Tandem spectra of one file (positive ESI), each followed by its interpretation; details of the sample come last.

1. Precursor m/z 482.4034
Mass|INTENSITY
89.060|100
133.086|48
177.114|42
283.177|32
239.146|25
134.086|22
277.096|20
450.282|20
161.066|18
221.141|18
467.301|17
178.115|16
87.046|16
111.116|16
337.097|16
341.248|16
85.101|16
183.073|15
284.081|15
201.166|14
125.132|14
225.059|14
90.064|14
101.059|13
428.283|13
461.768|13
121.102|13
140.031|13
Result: Ion formula C25H56NO7+; adduct and structure open. A better scan would help confirm this. Retention time: 445 s.

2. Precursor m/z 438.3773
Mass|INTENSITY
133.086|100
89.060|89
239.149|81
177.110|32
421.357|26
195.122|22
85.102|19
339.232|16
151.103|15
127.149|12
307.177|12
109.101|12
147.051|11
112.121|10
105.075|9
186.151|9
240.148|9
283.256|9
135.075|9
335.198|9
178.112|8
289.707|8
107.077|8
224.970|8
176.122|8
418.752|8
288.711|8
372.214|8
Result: Ion formula probably C23H52NO6+. Retention time: 456 s.

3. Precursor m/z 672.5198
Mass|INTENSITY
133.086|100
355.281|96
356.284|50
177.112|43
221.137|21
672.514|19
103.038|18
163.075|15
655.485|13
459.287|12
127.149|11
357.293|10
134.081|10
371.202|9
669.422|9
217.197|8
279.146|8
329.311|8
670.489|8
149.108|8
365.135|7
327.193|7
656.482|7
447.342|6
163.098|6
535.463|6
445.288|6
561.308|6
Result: Small ions: 134.081 C5H12NO3+, 133.086 C6H13O3+, 103.038 C4H7O3+. Often a marker: 133.086 (polyethylene glycol unit); isomers are possible. Retention time: 459 s.

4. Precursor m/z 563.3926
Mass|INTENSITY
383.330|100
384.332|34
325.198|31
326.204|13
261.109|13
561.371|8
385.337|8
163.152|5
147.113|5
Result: Losses from the precursor: C6H12O6 to 383.330. C33H55O7+; most likely C33H54O7 as [M+H]+. No structure assigned. Class: Steroids and steroid derivatives. Retention time: 466 s.

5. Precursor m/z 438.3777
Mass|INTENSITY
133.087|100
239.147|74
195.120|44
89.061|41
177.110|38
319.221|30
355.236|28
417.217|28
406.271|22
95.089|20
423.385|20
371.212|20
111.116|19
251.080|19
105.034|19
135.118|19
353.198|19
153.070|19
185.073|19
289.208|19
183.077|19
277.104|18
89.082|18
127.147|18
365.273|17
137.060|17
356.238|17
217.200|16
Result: Ion formula probably C23H52NO6+. A better scan would help confirm this. Some main peaks are unassigned, so the spectrum may be mixed. Retention time: 449 s.

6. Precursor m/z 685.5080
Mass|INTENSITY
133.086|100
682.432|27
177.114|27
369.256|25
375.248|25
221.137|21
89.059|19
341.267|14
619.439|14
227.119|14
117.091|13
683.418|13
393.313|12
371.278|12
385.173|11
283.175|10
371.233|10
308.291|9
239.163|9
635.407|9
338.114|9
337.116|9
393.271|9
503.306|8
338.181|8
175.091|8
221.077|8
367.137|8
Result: Ion formula probably C35H73O12+. Class: Organooxygen compounds. Retention time: 448 s.
Chance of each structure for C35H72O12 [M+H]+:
  CCCCCCCCCCCCCOCCOCCOCCOCCOCCOCCOCCOCCOCCOCCOCCO: 9%
  CC(C)CCCCCCCCCCOCCOCCOCCOCCOCCOCCOCCOCCOCCOCCOCCO: 4%
  other: 87%

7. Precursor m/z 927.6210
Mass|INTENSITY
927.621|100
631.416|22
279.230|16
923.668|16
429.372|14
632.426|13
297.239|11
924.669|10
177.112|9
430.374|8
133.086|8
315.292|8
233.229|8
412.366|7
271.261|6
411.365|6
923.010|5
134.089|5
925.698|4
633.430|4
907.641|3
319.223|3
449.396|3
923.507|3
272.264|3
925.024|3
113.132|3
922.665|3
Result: Small ions: 133.086 C6H13O3+, 113.132 C8H17+. Often a marker: 133.086 (polyethylene glycol unit); isomers are possible. Retention time: 453 s.

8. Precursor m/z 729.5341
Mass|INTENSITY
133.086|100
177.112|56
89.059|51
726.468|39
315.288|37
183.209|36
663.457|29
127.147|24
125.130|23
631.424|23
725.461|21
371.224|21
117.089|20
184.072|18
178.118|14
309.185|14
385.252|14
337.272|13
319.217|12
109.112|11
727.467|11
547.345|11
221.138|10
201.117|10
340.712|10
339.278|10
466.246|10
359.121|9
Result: C37H77O13+; most likely C37H76O13 as [M+H]+. No structure assigned. Retention time: 453 s.
Chance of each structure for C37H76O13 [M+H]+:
  CCCCCCCCCCCCCOCCOCCOCCOCCOCCOCCOCCOCCOCCOCCOCCOCCO: 10%
  CC(C)CCCCCCCCCCOCCOCCOCCOCCOCCOCCOCCOCCOCCOCCOCCOCCO: 4%
  other: 86%

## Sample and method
Organism: Homo sapiens
Acquired on: maXis
Study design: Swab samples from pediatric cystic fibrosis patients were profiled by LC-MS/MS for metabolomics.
Clinical group: pediatric cystic fibrosis
Method: maXis LC-MS/MS
Project: Pediatric CF samples
